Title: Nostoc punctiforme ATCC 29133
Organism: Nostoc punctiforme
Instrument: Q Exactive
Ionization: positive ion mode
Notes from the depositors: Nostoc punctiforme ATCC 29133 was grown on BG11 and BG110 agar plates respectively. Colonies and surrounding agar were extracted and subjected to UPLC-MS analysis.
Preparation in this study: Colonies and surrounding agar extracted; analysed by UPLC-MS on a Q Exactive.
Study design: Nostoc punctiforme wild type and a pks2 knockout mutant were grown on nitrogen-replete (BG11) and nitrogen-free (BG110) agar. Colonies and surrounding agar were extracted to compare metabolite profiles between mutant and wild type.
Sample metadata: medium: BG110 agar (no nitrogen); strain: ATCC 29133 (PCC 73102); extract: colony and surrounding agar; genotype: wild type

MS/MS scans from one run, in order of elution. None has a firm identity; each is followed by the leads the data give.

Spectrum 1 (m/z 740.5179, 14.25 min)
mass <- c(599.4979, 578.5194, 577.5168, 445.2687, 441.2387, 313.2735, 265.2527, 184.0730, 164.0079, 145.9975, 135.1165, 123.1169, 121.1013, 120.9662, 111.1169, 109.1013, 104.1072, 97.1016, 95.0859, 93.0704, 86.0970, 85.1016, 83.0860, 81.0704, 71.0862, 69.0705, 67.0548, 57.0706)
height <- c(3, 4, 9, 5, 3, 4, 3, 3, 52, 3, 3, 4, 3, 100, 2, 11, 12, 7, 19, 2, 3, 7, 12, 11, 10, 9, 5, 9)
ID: Fragments with one fitting formula: 109.1013 C8H13+, 104.1072 C5H14NO+, 97.1016 C7H13+, 95.0859 C7H11+, 85.1016 C6H13+, 83.0860 C6H11+, 81.0704 C6H9+, 71.0862 C5H11+, 69.0705 C5H9+, 67.0548 C5H7+, 57.0706 C4H9+.

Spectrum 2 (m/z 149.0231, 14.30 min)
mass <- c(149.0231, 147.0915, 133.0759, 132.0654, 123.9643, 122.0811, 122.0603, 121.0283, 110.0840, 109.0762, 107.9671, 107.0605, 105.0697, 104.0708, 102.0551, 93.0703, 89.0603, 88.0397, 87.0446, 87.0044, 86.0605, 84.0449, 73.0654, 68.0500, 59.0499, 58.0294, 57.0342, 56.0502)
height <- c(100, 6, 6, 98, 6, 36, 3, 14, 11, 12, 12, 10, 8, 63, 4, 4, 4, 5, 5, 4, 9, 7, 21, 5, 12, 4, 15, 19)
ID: Fragments with one fitting formula: 86.0605 C4H8NO+, 84.0449 C4H6NO+, 57.0342 C3H5O+.

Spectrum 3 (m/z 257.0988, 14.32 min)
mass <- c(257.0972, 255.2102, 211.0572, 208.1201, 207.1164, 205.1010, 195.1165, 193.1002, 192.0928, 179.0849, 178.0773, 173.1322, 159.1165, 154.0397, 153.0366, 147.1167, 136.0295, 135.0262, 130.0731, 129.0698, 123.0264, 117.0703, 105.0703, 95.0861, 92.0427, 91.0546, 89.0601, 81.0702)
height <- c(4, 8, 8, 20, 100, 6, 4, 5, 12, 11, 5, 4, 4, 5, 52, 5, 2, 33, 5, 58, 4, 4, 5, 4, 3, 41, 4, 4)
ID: Fragments with one fitting formula: 129.0698 C10H9+, 91.0546 C7H7+. Commonly read as 91.0546 (benzyl or tropylium), though other structures fit.

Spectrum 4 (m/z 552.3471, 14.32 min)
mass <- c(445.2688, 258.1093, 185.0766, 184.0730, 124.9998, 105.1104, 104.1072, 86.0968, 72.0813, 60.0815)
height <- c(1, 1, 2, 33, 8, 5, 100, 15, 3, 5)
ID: Fragments with one fitting formula: 104.1072 C5H14NO+, 86.0968 C5H12N+, 60.0815 C3H10N+. Commonly read as 104.1072 (choline), though other structures fit.

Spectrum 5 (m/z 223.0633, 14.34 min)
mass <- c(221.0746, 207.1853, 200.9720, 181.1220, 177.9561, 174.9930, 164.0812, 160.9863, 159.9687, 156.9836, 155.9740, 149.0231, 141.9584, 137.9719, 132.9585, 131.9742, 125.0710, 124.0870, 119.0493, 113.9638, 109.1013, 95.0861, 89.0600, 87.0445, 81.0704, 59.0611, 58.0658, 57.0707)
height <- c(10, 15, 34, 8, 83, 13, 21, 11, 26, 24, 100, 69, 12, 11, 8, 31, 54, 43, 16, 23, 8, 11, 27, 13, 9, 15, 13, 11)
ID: Fragments with one fitting formula: 124.0870 C6H10N3+, 95.0861 C7H11+, 89.0600 C4H9O2+, 87.0445 C4H7O2+, 81.0704 C6H9+, 59.0611 C2H7N2+, 58.0658 C3H8N+. Commonly read as 89.0600 (polyethylene glycol unit), though other structures fit.

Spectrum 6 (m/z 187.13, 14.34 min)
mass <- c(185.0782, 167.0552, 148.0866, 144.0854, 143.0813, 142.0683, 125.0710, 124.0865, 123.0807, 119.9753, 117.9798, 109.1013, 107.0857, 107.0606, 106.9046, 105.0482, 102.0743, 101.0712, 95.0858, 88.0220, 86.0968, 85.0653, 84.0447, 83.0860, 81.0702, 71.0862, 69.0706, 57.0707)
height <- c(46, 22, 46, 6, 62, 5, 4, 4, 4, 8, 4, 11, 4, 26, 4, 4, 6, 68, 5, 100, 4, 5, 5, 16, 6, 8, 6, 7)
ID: Unknown.

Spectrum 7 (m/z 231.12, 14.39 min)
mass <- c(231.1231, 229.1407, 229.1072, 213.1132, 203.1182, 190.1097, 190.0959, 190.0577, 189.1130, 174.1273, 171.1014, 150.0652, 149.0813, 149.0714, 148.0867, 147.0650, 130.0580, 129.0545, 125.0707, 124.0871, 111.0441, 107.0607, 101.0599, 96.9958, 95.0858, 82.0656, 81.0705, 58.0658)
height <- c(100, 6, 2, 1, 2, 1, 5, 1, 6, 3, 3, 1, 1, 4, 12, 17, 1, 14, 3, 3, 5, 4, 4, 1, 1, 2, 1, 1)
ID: Fragments with one fitting formula: 149.0813 C6H13O4+, 124.0871 C6H10N3+, 107.0607 C6H7N2+, 95.0858 C7H11+, 81.0705 C6H9+.

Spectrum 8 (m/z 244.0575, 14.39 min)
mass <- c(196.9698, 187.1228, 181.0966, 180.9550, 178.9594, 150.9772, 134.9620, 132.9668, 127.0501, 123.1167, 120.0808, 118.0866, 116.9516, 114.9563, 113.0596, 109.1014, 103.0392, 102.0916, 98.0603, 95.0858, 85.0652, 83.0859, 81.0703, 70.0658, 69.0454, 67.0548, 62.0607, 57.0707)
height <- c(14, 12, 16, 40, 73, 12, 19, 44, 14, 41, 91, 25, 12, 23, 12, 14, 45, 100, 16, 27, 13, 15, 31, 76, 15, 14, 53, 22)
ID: Fragments with one fitting formula: 127.0501 C5H7N2O2+, 120.0808 C8H10N+, 118.0866 C5H12NO2+, 113.0596 C6H9O2+, 103.0392 C4H7O3+, 102.0916 C5H12NO+, 98.0603 C5H8NO+, 85.0652 C5H9O+, 81.0703 C6H9+, 70.0658 C4H8N+, 69.0454 C3H5N2+, 67.0548 C5H7+, 62.0607 C2H8NO+. Commonly read as 120.0808 (phenylalanine immonium), 70.0658 (proline immonium), though other structures fit.

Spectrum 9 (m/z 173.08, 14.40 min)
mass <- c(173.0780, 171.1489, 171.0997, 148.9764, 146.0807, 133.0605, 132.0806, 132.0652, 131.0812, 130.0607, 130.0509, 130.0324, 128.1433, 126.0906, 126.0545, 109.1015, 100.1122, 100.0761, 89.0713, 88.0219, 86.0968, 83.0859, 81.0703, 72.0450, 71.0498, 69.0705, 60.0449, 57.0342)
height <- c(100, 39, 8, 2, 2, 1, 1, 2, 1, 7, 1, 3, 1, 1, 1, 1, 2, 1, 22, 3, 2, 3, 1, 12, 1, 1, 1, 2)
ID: Fragments with one fitting formula: 83.0859 C6H11+, 57.0342 C3H5O+.

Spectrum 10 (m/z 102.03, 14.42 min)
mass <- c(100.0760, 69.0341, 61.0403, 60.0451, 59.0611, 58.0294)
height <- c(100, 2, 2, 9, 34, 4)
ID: Unknown.

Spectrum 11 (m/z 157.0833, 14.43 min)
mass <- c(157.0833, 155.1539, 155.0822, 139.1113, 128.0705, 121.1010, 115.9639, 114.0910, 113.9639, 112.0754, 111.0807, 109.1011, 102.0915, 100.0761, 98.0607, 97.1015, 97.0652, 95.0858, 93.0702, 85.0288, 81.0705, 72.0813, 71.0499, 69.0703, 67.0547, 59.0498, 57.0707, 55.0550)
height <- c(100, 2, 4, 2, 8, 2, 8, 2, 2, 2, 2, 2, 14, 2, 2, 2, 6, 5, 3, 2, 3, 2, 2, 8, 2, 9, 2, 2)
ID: Fragments with one fitting formula: 100.0761 C5H10NO+, 98.0607 C5H8NO+, 85.0288 C4H5O2+, 59.0498 C3H7O+.

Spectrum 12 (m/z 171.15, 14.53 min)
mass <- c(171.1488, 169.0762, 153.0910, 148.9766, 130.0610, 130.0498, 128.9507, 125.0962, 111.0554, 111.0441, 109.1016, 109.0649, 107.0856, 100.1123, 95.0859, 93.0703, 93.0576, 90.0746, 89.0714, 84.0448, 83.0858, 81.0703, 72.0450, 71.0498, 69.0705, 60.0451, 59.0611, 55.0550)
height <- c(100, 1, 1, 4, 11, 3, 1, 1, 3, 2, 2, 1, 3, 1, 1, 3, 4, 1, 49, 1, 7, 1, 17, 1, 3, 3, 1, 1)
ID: Fragments with one fitting formula: 89.0714 C3H9N2O+, 83.0858 C6H11+, 72.0450 C3H6NO+, 69.0705 C5H9+, 60.0451 C2H6NO+.

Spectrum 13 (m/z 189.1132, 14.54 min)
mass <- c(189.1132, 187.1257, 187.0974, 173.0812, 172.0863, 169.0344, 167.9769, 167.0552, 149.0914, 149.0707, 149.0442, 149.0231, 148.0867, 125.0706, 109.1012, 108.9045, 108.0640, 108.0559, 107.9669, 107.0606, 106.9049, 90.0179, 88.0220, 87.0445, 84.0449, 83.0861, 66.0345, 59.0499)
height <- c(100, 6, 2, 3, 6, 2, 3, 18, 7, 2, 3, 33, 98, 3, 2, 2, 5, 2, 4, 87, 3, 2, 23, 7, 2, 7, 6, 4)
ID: Fragments with one fitting formula: 107.0606 C6H7N2+, 87.0445 C4H7O2+, 83.0861 C6H11+, 66.0345 C4H4N+.

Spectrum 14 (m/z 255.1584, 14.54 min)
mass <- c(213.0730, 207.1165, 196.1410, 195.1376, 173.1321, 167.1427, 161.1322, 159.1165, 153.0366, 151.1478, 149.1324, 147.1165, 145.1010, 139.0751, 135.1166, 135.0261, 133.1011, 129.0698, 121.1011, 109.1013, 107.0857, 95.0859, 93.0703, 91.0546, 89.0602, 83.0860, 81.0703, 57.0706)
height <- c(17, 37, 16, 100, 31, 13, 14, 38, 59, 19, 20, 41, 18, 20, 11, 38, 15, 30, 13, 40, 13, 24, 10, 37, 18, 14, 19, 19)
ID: Fragments with one fitting formula: 149.1324 C11H17+, 135.1166 C10H15+, 133.1011 C10H13+, 121.1011 C9H13+, 109.1013 C8H13+, 107.0857 C8H11+, 95.0859 C7H11+, 93.0703 C7H9+, 91.0546 C7H7+, 89.0602 C4H9O2+, 83.0860 C6H11+, 81.0703 C6H9+, 57.0706 C4H9+. Commonly read as 91.0546 (benzyl or tropylium), 89.0602 (polyethylene glycol unit), though other structures fit.

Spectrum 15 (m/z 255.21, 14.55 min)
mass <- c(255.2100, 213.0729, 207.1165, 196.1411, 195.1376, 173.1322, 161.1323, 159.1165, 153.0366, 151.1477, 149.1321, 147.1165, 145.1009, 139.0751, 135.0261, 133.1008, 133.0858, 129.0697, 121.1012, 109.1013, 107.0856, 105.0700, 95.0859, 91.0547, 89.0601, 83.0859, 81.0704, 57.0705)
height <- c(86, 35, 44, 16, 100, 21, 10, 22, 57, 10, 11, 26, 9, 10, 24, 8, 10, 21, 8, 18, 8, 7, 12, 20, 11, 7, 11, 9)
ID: Fragments with one fitting formula: 161.1323 C12H17+, 129.0697 C10H9+, 121.1012 C9H13+, 109.1013 C8H13+, 107.0856 C8H11+, 105.0700 C8H9+, 95.0859 C7H11+, 91.0547 C7H7+, 83.0859 C6H11+, 81.0704 C6H9+, 57.0705 C4H9+. Commonly read as 91.0547 (benzyl or tropylium), though other structures fit.

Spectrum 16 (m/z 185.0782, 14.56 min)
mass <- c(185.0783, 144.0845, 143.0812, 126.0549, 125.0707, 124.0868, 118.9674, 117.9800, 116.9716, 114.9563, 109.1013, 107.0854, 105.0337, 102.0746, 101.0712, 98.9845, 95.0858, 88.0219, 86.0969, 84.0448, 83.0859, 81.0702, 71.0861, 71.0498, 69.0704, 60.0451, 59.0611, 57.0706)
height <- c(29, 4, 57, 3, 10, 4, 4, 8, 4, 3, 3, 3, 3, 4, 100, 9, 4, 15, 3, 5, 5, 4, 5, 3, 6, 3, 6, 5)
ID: Fragments with one fitting formula: 69.0704 C5H9+.

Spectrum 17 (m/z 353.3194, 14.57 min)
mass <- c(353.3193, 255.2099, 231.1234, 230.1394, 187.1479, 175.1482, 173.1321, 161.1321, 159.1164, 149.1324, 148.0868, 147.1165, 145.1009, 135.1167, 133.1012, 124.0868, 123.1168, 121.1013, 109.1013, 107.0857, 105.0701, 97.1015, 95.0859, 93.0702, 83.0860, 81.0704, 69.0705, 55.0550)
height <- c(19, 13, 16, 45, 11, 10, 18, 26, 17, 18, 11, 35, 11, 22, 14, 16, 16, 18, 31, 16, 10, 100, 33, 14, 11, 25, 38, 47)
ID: Fragments with one fitting formula: 149.1324 C11H17+, 148.0868 C8H10N3+, 135.1167 C10H15+, 133.1012 C10H13+, 124.0868 C6H10N3+, 123.1168 C9H15+, 121.1013 C9H13+, 109.1013 C8H13+, 107.0857 C8H11+, 105.0701 C8H9+, 97.1015 C7H13+, 95.0859 C7H11+, 93.0702 C7H9+, 83.0860 C6H11+, 81.0704 C6H9+, 69.0705 C5H9+, 55.0550 C4H7+.

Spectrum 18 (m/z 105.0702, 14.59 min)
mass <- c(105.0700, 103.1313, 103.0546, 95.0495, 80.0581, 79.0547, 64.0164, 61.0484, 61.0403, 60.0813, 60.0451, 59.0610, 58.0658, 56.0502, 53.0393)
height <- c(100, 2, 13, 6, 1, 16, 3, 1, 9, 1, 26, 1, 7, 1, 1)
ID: Fragments with one fitting formula: 103.0546 C8H7+, 79.0547 C6H7+.

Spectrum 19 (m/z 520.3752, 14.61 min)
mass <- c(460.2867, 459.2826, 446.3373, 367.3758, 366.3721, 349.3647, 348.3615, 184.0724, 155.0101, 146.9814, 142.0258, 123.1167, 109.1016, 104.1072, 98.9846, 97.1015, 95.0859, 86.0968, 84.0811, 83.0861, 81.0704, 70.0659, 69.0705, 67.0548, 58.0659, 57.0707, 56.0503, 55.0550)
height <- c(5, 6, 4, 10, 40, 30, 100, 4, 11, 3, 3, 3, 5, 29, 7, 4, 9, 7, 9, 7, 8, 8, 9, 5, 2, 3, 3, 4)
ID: Fragments with one fitting formula: 104.1072 C5H14NO+, 95.0859 C7H11+, 86.0968 C5H12N+, 84.0811 C5H10N+, 83.0861 C6H11+, 81.0704 C6H9+, 70.0659 C4H8N+, 69.0705 C5H9+. Commonly read as 104.1072 (choline), though other structures fit.
